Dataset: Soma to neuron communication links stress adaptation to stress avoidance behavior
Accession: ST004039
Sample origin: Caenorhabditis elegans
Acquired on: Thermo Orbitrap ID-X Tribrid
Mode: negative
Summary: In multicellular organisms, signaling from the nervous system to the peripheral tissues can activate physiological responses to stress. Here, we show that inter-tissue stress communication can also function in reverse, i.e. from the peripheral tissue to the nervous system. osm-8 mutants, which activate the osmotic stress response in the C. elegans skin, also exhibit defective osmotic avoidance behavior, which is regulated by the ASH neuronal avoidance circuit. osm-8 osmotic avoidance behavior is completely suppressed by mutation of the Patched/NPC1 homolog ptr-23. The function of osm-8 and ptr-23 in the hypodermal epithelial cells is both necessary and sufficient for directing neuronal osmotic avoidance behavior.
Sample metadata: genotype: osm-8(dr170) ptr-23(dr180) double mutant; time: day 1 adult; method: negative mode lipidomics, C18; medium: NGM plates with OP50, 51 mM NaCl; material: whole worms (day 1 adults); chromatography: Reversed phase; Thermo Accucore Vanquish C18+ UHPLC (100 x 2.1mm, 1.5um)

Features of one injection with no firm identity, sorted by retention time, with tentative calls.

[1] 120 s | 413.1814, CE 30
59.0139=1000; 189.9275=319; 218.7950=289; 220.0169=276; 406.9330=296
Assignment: Best ion formula, uncertain: C20H29O9-. Another ion of the same compound would help confirm this. Estimated probability 0.78. The spectrum may be mixed.
Annotated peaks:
  59.0139: C2H3O2-

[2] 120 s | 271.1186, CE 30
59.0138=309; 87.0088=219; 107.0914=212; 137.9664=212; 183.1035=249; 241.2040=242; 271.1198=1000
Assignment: Best ion formula, uncertain: C13H19O6-. This scan alone may not settle the call. Estimated probability 0.83. The spectrum may be mixed.
Annotated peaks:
  271.1198: C13H19O6- (precursor)
  183.1035: C10H15O3- loss of C3H4O3
  87.0088: C3H3O3-
  59.0138: C2H3O2-

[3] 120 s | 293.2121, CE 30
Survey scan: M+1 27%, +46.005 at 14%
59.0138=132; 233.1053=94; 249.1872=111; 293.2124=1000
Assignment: Ion formula C18H29O3-; adduct and structure open. This scan alone may not settle the call.

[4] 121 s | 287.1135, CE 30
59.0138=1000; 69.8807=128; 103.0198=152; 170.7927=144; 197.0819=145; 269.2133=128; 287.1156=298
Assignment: Best ion formula, uncertain: C13H19O7-. Estimated probability 0.85. The spectrum may be mixed.
Annotated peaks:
  287.1156: C13H19O7- (precursor)
  197.0819: C10H13O4- loss of C3H6O3
  59.0138: C2H3O2-

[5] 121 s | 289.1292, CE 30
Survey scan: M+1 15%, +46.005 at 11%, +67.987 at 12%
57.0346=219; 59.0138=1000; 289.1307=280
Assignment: Best ion formula, uncertain: C13H21O7-. Estimated probability 0.82.
Annotated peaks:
  289.1307: C13H21O7- (precursor)
  59.0138: C2H3O2-
  57.0346: C3H5O-

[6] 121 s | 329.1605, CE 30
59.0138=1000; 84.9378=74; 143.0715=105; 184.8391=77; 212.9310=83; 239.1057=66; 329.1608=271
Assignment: Best ion formula, uncertain: C16H25O7-. This scan alone may not settle the call. Estimated probability 0.87. The spectrum may be mixed.
Annotated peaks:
  329.1608: C16H25O7- (precursor)
  143.0715: C7H11O3-
  59.0138: C2H3O2-

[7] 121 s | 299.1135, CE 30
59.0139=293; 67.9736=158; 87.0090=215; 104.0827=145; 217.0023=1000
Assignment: Best ion formula, uncertain: C14H19O7-. Another ion of the same compound would help confirm this. The spectrum may be mixed.

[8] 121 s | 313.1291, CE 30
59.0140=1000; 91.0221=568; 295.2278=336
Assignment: Best ion formula, uncertain: C15H21O7-. This scan alone may not settle the call. Estimated probability 0.71. The spectrum may be mixed.
Annotated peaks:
  59.0140: C2H3O2-
